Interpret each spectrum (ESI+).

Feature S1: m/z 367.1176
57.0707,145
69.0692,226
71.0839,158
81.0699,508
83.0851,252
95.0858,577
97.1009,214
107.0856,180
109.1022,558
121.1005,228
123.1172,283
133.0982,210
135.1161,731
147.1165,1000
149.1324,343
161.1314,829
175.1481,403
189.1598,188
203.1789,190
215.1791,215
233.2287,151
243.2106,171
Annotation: Tentative composition C21H19O6+. Another ion of the same compound would help confirm this. RT = 15.6 min

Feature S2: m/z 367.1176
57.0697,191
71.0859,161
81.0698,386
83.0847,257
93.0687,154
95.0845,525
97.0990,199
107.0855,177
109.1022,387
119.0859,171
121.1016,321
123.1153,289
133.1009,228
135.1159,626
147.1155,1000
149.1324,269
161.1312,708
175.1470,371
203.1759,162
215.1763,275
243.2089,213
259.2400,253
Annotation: Candidate ion formulas, none certain: C21H19O6+ (score 0.61, explains 69%). The first would be C21H18O6 as [M+H]+. If C21H19O6+: peaks explained: 133.1009 C10H13+, 121.1016 C9H13+, 119.0859 C9H11+, 107.0855 C8H11+, 95.0845 C7H11+, 93.0687 C7H9+, 83.0847 C6H11+, 81.0698 C6H9+, 71.0859 C5H11+, 57.0697 C4H9+. RT = 16.7 min

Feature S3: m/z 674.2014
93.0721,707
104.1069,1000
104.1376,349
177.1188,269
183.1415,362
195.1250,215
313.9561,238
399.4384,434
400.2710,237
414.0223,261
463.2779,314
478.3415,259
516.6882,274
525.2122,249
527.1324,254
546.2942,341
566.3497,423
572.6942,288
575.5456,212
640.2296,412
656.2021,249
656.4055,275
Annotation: Small ions: 104.1069 C5H14NO+. Often a marker: 104.1069 (choline); isomers are possible. RT = 16.0 min

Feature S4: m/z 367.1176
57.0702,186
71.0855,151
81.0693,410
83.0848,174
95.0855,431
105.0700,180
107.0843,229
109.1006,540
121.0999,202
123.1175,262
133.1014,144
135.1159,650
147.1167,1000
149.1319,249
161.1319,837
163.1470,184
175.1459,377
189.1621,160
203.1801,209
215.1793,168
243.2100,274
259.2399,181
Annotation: Tentative composition C21H19O6+. Another ion of the same compound would help confirm this. RT = 15.8 min

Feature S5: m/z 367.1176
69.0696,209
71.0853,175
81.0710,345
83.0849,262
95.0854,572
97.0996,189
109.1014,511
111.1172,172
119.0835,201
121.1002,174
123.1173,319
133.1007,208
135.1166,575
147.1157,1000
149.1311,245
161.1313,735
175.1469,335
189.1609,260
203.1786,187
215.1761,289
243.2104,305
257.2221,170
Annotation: Candidate ion formulas, none certain: C21H19O6+ (score 0.60, explains 70%). If C21H19O6+: fragment formulas: 133.1007 C10H13+, 121.1002 C9H13+, 95.0854 C7H11+, 83.0849 C6H11+, 71.0853 C5H11+, 69.0696 C5H9+. RT = 16.3 min

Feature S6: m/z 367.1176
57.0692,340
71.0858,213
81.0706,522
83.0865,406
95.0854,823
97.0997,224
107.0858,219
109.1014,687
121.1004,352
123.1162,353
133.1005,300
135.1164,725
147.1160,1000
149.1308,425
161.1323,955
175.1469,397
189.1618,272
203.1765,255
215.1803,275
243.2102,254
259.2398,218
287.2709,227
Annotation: Candidate ion formulas, none certain: C21H19O6+ (score 0.61, explains 67%). If C21H19O6+: assigned ions: 133.1005 C10H13+, 121.1004 C9H13+, 107.0858 C8H11+, 95.0854 C7H11+, 81.0706 C6H9+, 71.0858 C5H11+, 57.0692 C4H9+. RT = 15.8 min

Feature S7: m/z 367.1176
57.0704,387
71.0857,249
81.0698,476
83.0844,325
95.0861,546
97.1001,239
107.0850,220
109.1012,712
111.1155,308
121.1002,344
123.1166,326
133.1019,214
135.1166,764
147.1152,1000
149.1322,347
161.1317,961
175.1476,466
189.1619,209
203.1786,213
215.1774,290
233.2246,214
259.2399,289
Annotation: Small ions: 161.1317 C12H17+, 149.1322 C11H17+, 135.1166 C10H15+, 123.1166 C9H15+, 121.1002 C9H13+, 111.1155 C8H15+, 109.1012 C8H13+, 107.0850 C8H11+, 97.1001 C7H13+, 95.0861 C7H11+, 83.0844 C6H11+, 81.0698 C6H9+, 71.0857 C5H11+, 57.0704 C4H9+. RT = 16.3 min

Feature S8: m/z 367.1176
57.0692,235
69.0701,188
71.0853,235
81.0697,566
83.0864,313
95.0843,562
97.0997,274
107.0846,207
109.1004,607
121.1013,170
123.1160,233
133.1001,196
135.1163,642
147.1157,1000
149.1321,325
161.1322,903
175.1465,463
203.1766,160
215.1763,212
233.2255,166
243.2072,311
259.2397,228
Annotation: Tentative composition C21H19O6+. Another ion of the same compound would help confirm this. RT = 15.7 min

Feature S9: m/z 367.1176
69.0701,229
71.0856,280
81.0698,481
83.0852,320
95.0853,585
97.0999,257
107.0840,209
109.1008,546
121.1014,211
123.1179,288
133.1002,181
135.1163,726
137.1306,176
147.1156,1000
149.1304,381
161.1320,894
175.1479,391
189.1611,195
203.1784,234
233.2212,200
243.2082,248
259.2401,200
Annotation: Candidate ion formulas, none certain: C21H19O6+ (score 0.56, explains 68%). The first would be C21H18O6 as [M+H]+. If C21H19O6+: peaks explained: 133.1002 C10H13+, 121.1014 C9H13+, 95.0853 C7H11+, 83.0852 C6H11+, 81.0698 C6H9+, 71.0856 C5H11+, 69.0701 C5H9+. RT = 16.2 min

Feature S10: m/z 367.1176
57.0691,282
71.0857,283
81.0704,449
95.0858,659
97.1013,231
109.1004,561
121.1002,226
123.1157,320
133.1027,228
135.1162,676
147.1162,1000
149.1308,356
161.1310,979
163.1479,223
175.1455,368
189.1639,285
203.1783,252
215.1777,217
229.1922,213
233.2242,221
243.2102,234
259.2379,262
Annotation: Tentative composition C21H19O6+. Another ion of the same compound would help confirm this. RT = 15.9 min

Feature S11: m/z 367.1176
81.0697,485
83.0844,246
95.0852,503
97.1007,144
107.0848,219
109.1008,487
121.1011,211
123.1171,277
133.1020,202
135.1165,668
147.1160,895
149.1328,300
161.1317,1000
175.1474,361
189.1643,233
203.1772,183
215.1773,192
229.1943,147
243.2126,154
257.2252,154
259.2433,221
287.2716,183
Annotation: Candidate ion formulas, none certain: C21H19O6+ (score 0.65, explains 70%); C14H24O9P+ (score 0.08, explains 74%). If C21H19O6+: fragment formulas: 121.1011 C9H13+, 107.0848 C8H11+, 95.0852 C7H11+, 83.0844 C6H11+, 81.0697 C6H9+. RT = 16.6 min

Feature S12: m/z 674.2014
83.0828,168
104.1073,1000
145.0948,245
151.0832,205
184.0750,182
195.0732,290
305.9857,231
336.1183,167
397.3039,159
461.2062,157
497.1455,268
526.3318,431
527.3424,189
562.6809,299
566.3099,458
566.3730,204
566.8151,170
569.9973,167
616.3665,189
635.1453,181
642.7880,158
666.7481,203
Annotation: Small ions: 104.1073 C5H14NO+. Often a marker: 104.1073 (choline); isomers are possible. RT = 15.8 min

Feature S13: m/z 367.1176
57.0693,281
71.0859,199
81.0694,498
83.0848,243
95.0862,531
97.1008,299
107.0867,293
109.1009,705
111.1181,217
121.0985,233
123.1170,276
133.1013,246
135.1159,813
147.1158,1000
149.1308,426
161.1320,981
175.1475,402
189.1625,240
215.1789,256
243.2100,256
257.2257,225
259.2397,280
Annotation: Candidate ion formulas, none certain: C21H19O6+ (score 0.58, explains 67%); C22H23OS2+ (score 0.11, explains 75%). If C21H19O6+: main product ions: 133.1013 C10H13+, 95.0862 C7H11+, 83.0848 C6H11+, 81.0694 C6H9+, 71.0859 C5H11+, 57.0693 C4H9+. RT = 15.9 min

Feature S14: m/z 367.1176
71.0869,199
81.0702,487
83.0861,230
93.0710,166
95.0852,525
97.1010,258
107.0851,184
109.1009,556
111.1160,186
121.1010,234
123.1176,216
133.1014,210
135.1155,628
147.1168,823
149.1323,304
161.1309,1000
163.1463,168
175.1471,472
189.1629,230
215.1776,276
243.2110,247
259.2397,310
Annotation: Small ions: 149.1323 C11H17+, 147.1168 C11H15+, 133.1014 C10H13+, 121.1010 C9H13+, 111.1160 C8H15+, 109.1009 C8H13+, 107.0851 C8H11+, 97.1010 C7H13+, 95.0852 C7H11+, 83.0861 C6H11+, 81.0702 C6H9+. RT = 16.1 min

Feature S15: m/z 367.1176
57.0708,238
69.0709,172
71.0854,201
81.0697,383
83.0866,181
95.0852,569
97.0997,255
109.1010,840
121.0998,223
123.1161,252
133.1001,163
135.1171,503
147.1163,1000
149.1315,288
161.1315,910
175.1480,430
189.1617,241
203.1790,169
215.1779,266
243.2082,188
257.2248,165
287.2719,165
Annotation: Candidate ion formulas, none certain: C21H19O6+ (score 0.54, explains 61%). The first would be C21H18O6 as [M+H]+. If C21H19O6+: assigned ions: 133.1001 C10H13+, 95.0852 C7H11+, 81.0697 C6H9+, 71.0854 C5H11+. RT = 16.6 min

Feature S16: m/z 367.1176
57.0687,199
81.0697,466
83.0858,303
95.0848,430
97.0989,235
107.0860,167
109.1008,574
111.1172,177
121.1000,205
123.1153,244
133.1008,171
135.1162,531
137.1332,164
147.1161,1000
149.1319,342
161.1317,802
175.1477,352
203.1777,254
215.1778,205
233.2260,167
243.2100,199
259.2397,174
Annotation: Candidate ion formulas, none certain: C21H19O6+ (score 0.61, explains 72%). The first would be C21H18O6 as [M+H]+. If C21H19O6+: main product ions: 133.1008 C10H13+, 121.1000 C9H13+, 107.0860 C8H11+, 95.0848 C7H11+, 83.0858 C6H11+, 81.0697 C6H9+. RT = 16.5 min

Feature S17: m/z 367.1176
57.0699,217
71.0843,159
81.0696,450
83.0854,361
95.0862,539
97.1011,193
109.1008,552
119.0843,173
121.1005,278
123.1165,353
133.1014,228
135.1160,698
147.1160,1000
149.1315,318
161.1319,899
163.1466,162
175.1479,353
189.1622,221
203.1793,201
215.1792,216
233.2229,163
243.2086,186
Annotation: Candidate ion formulas, none certain: C21H19O6+ (score 0.72, explains 81%); C14H24O9P+ (score 0.08, explains 85%). If C21H19O6+: fragment formulas: 133.1014 C10H13+, 121.1005 C9H13+, 119.0843 C9H11+, 95.0862 C7H11+, 83.0854 C6H11+, 81.0696 C6H9+, 57.0699 C4H9+. RT = 16.0 min

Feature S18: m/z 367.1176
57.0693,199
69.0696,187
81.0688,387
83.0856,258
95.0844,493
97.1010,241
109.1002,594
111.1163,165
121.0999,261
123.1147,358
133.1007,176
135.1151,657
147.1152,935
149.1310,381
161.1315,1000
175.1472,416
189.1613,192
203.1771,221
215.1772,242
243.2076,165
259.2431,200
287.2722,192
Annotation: Small ions: 161.1315 C12H17+, 133.1007 C10H13+, 111.1163 C8H15+, 109.1002 C8H13+, 97.1010 C7H13+, 83.0856 C6H11+, 81.0688 C6H9+, 69.0696 C5H9+, 57.0693 C4H9+. RT = 16.5 min

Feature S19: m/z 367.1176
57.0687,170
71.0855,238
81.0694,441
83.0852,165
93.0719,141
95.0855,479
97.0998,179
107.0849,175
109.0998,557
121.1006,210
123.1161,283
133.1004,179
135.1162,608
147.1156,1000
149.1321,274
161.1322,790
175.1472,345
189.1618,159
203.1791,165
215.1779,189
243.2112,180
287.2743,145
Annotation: Tentative composition C21H19O6+. Another ion of the same compound would help confirm this. RT = 16.0 min

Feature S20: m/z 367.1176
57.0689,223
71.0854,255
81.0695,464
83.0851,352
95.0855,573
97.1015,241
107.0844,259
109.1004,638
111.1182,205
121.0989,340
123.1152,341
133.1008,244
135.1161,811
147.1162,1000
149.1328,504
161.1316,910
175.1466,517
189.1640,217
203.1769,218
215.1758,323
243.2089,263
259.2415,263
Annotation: Candidate ion formulas, none certain: C21H19O6+ (score 0.61, explains 75%); C13H23N2O8S+ (score 0.09, explains 79%). If C21H19O6+: peaks explained: 133.1008 C10H13+, 107.0844 C8H11+, 95.0855 C7H11+, 83.0851 C6H11+, 81.0695 C6H9+, 71.0854 C5H11+, 57.0689 C4H9+. RT = 16.2 min

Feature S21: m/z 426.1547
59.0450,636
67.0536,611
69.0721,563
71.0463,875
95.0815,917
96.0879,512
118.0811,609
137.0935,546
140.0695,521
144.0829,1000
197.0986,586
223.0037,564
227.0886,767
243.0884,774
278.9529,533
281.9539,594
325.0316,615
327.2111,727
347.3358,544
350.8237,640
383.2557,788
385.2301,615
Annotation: Tentative composition C23H24NO7+. Much of the strong signal is not assigned to this ion. RT = 16.7 min

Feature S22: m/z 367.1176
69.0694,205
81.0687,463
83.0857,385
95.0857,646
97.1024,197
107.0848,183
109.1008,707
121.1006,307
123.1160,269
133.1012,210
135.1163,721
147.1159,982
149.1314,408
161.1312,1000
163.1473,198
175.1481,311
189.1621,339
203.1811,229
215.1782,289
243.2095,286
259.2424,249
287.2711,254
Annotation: Candidate ion formulas, none certain: C21H19O6+ (score 0.56, explains 75%). If C21H19O6+: fragments: 133.1012 C10H13+, 121.1006 C9H13+, 107.0848 C8H11+, 95.0857 C7H11+, 83.0857 C6H11+, 81.0687 C6H9+, 69.0694 C5H9+. RT = 16.4 min

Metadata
Species: Homo sapiens
MS platform: 6520 Quadrupole Time-of-Flight LC/MS
Study design: In vitro metabolism of curcumin by human liver microsomes, analysed by LC-MS to detect curcumin metabolites.
Preparation in this study: Curcumin incubated with human liver microsomes in vitro; analysed by LC-QTOF MS on an Agilent 6520.
Material: human liver microsomes
Treatment: curcumin
Setting: in vitro incubation
Title: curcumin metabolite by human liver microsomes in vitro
